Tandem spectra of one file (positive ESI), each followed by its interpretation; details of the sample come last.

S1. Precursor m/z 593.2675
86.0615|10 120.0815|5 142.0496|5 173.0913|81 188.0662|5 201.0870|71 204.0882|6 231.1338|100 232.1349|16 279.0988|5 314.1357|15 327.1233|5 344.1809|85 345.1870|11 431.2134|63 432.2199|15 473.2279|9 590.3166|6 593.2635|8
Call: C24H41N4O13+; most likely C24H40N4O13 as [M+H]+. No structure assigned. Class: Carboxylic acids and derivatives. It comes off at 69 s.
Candidates for C24H40N4O13 [M+H]+, with the chance of each: CC(C)C(NC(=O)C1CC(O)CN1C(=O)C1CC(O)CN1C(=O)C(N)COC1OC(CO)C(O)C(O)C1O)C(=O)O (in silico): 14%; other: 86%
Annotated peaks: 120.0815 C8H10N+; 142.0496 C6H8NO3+; 201.0870 C8H13N2O4+; 204.0882 C8H14NO5+; 279.0988 C13H15N2O5+; 314.1357 C13H20N3O6+; 431.2134 C17H35O12+; 432.2199 C15H34N3O11+; 593.2635 precursor

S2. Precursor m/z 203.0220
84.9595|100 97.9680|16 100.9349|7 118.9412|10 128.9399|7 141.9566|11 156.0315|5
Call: Likely inorganic or metal-containing ion. It comes off at 109 s.

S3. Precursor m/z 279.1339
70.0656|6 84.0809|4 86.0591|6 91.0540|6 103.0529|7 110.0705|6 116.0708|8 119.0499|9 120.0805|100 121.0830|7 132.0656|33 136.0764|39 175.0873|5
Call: Tentatively tyrosyl-proline, NC(Cc1ccc(O)cc1)C(=O)N1CCCC1C(=O)O or a related isomer (C14H18N2O4, [M+H]+). Class: Carboxylic acids and derivatives. It comes off at 173 s.
Candidates for C14H18N2O4 [M+H]+, with the chance of each: tyrosyl-proline, NC(Cc1ccc(O)cc1)C(=O)N1CCCC1C(=O)O: 53%; NC(Cc1ccccc1)C(=O)N1CC(O)CC1C(=O)O: 4%; other: 43%
Annotated peaks: 70.0656 C4H8N+; 84.0809 C5H10N+; 91.0540 C7H7+; 116.0708 C5H10NO2+; 119.0499 C8H7O+; 120.0805 C8H10N+; 132.0656 C5H10NO3+; 136.0764 C8H10NO+; 175.0873 C10H11N2O+

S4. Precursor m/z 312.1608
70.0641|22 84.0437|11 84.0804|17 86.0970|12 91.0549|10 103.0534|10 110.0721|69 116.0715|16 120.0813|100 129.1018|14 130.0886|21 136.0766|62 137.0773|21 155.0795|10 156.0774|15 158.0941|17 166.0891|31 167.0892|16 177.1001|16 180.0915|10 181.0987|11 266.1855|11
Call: C19H22NO3+; most likely C19H21NO3 as [M+H]+. No structure assigned. It comes off at 178 s.
Annotated peaks: 84.0804 C5H10N+; 86.0970 C5H12N+; 91.0549 C7H7+; 116.0715 C5H10NO2+; 120.0813 C8H10N+; 136.0766 C8H10NO+

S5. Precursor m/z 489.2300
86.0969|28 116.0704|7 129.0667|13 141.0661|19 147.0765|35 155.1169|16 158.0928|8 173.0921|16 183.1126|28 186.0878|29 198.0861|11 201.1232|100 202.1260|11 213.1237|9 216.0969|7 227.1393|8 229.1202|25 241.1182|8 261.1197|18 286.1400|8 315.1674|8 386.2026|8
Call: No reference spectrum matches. Formula: undetermined. Small ions: 173.0921 C7H13N2O3+, 158.0928 C6H12N3O2+, 147.0765 C5H11N2O3+, 141.0661 C6H9N2O2+, 129.0667 C5H9N2O2+, 86.0969 C5H12N+. It comes off at 182 s.

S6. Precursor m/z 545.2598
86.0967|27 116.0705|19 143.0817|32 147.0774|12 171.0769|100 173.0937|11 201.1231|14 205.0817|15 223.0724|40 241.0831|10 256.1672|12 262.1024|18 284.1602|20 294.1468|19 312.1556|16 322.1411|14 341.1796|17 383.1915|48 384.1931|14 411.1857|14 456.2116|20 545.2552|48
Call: C22H37N6O10+; most likely C22H36N6O10 as [M+H]+. No structure assigned. Class: Polypeptides. This scan alone may not settle the call. It comes off at 186 s.
Annotated peaks: 86.0967 C5H12N+; 116.0705 C5H10NO2+; 143.0817 C6H11N2O2+; 147.0774 C5H11N2O3+; 171.0769 C7H11N2O3+; 173.0937 C7H13N2O3+; 223.0724 C10H11N2O4+; 241.0831 C10H13N2O5+; 256.1672 C12H22N3O3+; 262.1024 C7H14N6O5+•; 294.1468 C14H20N3O4+; 322.1411 C15H20N3O5+; 341.1796 C10H25N6O7+; 411.1857 C13H27N6O9+; 456.2116 C19H30N5O8+; 545.2552 precursor

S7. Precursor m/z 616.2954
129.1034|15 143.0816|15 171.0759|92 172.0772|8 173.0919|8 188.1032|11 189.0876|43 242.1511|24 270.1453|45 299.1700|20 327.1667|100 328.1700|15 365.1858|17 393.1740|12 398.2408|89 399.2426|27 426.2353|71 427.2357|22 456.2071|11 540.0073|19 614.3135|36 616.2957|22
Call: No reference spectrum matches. Formula: undetermined. Small ions: 143.0816 C6H11N2O2+, 129.1034 C6H13N2O+. It comes off at 191 s.

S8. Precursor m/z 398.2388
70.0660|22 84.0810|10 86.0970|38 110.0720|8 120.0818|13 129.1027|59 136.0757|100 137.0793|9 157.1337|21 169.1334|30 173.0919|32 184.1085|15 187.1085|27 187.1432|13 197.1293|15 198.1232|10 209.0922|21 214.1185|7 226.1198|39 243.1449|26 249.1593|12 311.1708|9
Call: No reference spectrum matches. Formula: undetermined. Small ions: 129.1027 C6H13N2O+, 120.0818 C8H10N+, 110.0720 C5H8N3+, 86.0970 C5H12N+, 84.0810 C5H10N+, 70.0660 C4H8N+. It comes off at 192 s.

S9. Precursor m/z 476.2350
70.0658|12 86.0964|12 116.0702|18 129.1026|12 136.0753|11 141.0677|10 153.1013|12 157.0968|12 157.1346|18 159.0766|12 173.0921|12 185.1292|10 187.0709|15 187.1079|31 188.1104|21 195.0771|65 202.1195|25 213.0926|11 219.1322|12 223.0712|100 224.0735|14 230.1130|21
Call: C19H34N5O9+; most likely C19H33N5O9 as [M+H]+. No structure assigned. This scan alone may not settle the call. It comes off at 193 s.
Annotated peaks: 70.0658 C4H8N+; 86.0964 C5H12N+; 116.0702 C5H10NO2+; 129.1026 C6H13N2O+; 136.0753 C8H10NO+; 153.1013 C6H11N5+•; 157.1346 C8H17N2O+; 159.0766 C6H11N2O3+; 173.0921 C7H13N2O3+; 185.1292 C9H17N2O2+; 187.0709 C5H9N5O3+•; 187.1079 C8H15N2O3+; 195.0771 C9H11N2O3+; 202.1195 C8H16N3O3+; 213.0926 C14H13O2+; 223.0712 C8H9N5O3+•

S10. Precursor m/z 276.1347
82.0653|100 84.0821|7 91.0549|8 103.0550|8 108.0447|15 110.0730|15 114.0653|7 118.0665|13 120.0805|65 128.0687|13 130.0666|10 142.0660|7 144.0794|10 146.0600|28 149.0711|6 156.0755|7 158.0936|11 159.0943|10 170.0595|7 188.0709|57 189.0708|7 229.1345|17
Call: C14H18N3O3+; most likely C14H17N3O3 as [M+H]+. No structure assigned. Class: Carboxylic acids and derivatives. It comes off at 193 s.
Candidates for C14H17N3O3 [M+H]+, with the chance of each: Alanyl-tryptophan, CC(N)C(=O)NC(Cc1c[nH]c2ccccc12)C(=O)O: 44%; other: 56%
Annotated peaks: 82.0653 C5H8N+; 84.0821 C5H10N+; 91.0549 C7H7+; 103.0550 C8H7+; 108.0447 C6H6NO+; 118.0665 C8H8N+; 120.0805 C8H10N+; 130.0666 C9H8N+; 142.0660 C10H8N+; 146.0600 C9H8NO+; 149.0711 C8H9N2O+; 158.0936 C6H12N3O2+; 188.0709 C11H10NO2+

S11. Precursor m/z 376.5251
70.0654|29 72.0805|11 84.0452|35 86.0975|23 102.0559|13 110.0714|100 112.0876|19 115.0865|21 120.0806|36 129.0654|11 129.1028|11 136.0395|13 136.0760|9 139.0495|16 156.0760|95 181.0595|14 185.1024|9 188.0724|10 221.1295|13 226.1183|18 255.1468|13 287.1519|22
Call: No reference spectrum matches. Formula: undetermined. Small ions: 136.0760 C8H10NO+, 129.1028 C6H13N2O+, 120.0806 C8H10N+, 115.0865 C5H11N2O+, 112.0876 C5H10N3+, 110.0714 C5H8N3+, 102.0559 C4H8NO2+, 84.0452 C4H6NO+, 72.0805 C4H10N+, 70.0654 C4H8N+. It comes off at 194 s.

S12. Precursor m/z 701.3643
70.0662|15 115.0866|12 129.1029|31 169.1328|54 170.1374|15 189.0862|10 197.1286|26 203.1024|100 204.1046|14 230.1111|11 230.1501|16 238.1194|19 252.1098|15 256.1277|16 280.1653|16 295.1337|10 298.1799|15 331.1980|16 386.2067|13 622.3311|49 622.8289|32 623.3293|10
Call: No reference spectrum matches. Candidate ion formulas, none certain: C39H47F2N6O4+ 0.30; C36H48F3N6O5+ 0.11. Small ions: 129.1029 C6H13N2O+, 115.0866 C5H11N2O+. It comes off at 196 s.

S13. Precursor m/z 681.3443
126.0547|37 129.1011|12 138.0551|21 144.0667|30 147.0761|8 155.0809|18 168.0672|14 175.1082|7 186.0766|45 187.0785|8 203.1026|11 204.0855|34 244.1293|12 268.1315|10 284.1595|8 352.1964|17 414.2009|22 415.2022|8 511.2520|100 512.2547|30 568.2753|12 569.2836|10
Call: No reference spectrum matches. Formula: undetermined. Small ions: 144.0667 C6H10NO3+. It comes off at 196 s.

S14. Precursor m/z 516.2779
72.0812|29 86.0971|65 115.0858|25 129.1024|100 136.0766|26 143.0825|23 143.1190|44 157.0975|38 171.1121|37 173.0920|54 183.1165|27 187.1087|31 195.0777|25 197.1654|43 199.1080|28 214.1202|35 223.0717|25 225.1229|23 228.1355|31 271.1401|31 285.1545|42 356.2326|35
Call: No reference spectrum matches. Formula: undetermined. Small ions: 173.0920 C7H13N2O3+, 143.1190 C7H15N2O+, 143.0825 C6H11N2O2+, 136.0766 C8H10NO+, 86.0971 C5H12N+, 72.0812 C4H10N+. It comes off at 197 s.

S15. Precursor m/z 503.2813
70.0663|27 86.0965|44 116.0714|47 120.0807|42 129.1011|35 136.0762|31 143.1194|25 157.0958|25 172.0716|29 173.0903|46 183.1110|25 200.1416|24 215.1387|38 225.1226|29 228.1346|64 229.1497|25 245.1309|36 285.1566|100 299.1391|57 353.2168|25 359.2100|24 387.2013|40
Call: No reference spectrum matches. Formula: undetermined. Small ions: 136.0762 C8H10NO+, 120.0807 C8H10N+, 116.0714 C5H10NO2+, 86.0965 C5H12N+. It comes off at 197 s.

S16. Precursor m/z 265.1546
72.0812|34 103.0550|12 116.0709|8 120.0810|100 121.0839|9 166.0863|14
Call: C14H21N2O3+; most likely C14H20N2O3 as [M+H]+. No structure assigned. Class: Carboxylic acids and derivatives. It comes off at 199 s.
Candidates for C14H20N2O3 [M+H]+, with the chance of each: Valylphenylalanine, CC(C)C(N)C(=O)NC(Cc1ccccc1)C(=O)O: 10%; other: 90%
Annotated peaks: 72.0812 C4H10N+; 103.0550 C8H7+; 116.0709 C5H10NO2+; 120.0810 C8H10N+; 166.0863 C9H12NO2+

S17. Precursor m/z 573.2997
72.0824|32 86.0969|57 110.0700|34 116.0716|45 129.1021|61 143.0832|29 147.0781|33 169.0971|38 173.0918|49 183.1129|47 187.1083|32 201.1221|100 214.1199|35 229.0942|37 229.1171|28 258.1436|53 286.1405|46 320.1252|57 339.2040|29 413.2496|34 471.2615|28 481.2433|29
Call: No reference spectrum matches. Formula: undetermined. Small ions: 116.0716 C5H10NO2+, 86.0969 C5H12N+. It comes off at 199 s.

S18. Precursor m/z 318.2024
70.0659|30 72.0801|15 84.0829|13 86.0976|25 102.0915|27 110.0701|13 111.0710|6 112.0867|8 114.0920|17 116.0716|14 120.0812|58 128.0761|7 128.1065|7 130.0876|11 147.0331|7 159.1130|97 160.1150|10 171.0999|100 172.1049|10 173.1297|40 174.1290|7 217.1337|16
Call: C14H28N3O5+; most likely C14H27N3O5 as [M+H]+. No structure assigned. It comes off at 202 s.
Candidates for C14H27N3O5 [M+H]+, with the chance of each: Ser-Val-Leu, CC(C)CC(NC(=O)C(NC(=O)C(N)CO)C(C)C)C(=O)O: 8%; Ser-Val-Ile, CCC(C)C(NC(=O)C(NC(=O)C(N)CO)C(C)C)C(=O)O: 6%; Ser-Leu-Val, CC(C)CC(NC(=O)C(N)CO)C(=O)NC(C(=O)O)C(C)C: 4%; other: 82%
Annotated peaks: 70.0659 C4H8N+; 86.0976 C5H12N+; 102.0915 C5H12NO+; 112.0867 C5H10N3+; 114.0920 C6H12NO+; 116.0716 C5H10NO2+; 120.0812 C8H10N+; 130.0876 C6H12NO2+; 159.1130 C7H15N2O2+; 173.1297 C8H17N2O2+; 174.1290 C12H16N+; 217.1337 C13H17N2O+

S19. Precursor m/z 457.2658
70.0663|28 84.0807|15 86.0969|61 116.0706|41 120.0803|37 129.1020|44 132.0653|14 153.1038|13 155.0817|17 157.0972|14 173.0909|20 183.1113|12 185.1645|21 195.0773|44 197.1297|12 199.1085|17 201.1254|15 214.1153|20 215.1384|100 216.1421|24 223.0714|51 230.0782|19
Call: C21H37N4O7+; most likely C21H36N4O7 as [M+H]+. No structure assigned. This scan alone may not settle the call. It comes off at 203 s.
Annotated peaks: 70.0663 C4H8N+; 84.0807 C5H10N+; 86.0969 C5H12N+; 116.0706 C5H10NO2+; 129.1020 C6H13N2O+; 132.0653 C5H10NO3+; 153.1038 C8H13N2O+; 155.0817 C7H11N2O2+; 157.0972 C7H13N2O2+; 195.0773 C9H11N2O3+; 197.1297 C10H17N2O2+; 199.1085 C9H15N2O3+; 223.0714 C10H11N2O4+; 230.0782 C8H12N3O5+

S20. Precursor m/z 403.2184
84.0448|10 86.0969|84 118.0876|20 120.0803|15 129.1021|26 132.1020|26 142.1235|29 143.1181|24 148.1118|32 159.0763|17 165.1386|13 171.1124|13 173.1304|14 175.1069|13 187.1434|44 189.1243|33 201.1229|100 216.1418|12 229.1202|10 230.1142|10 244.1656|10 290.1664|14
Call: C17H31N4O7+; most likely C17H30N4O7 as [M+H]+. No structure assigned. Class: Polypeptides. This scan alone may not settle the call. It comes off at 212 s.
Annotated peaks: 84.0448 C4H6NO+; 86.0969 C5H12N+; 118.0876 C5H12NO2+; 120.0803 C8H10N+; 129.1021 C6H13N2O+; 132.1020 C6H14NO2+; 142.1235 C8H16NO+; 143.1181 C7H15N2O+; 148.1118 C10H14N+; 159.0763 C6H11N2O3+; 165.1386 C10H17N2+; 189.1243 C8H17N2O3+; 229.1202 C10H17N2O4+; 230.1142 C9H16N3O4+; 244.1656 C11H22N3O3+

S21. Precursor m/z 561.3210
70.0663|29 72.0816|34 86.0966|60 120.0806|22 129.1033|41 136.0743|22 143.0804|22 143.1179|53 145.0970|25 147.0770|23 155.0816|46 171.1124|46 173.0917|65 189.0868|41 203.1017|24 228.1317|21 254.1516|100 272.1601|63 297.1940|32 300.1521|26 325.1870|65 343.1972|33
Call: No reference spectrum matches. Formula: undetermined. Small ions: 147.0770 C5H11N2O3+, 129.1033 C6H13N2O+, 120.0806 C8H10N+, 86.0966 C5H12N+, 72.0816 C4H10N+. It comes off at 215 s.

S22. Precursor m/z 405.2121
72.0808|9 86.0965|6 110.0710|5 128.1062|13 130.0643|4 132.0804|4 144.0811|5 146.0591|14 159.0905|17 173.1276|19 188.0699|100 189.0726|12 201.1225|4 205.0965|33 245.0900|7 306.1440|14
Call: [M+H]+ of C20H28N4O5; probably CC(C)C(N)C(=O)NC(C(=O)NC(Cc1c[nH]c2ccccc12)C(=O)O)C(C)O or a near isomer. Class: Polypeptides. It comes off at 218 s.
Candidates for C20H28N4O5 [M+H]+, with the chance of each: CC(C)C(N)C(=O)NC(C(=O)NC(Cc1c[nH]c2ccccc12)C(=O)O)C(C)O: 73%; other: 27%
Annotated peaks: 72.0808 C4H10N+; 86.0965 C5H12N+; 110.0710 C5H8N3+; 132.0804 C9H10N+; 144.0811 C10H10N+; 146.0591 C7H6N4+•; 188.0699 C9H8N4O+•; 245.0900 C8H13N4O5+

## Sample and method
Species: Acinonyx jubatus
Instrument: maXis
Treatment: original diet (Special Beef)
Health: healthy
Method: C18 positive ESI maXis
Material: feces
Dataset: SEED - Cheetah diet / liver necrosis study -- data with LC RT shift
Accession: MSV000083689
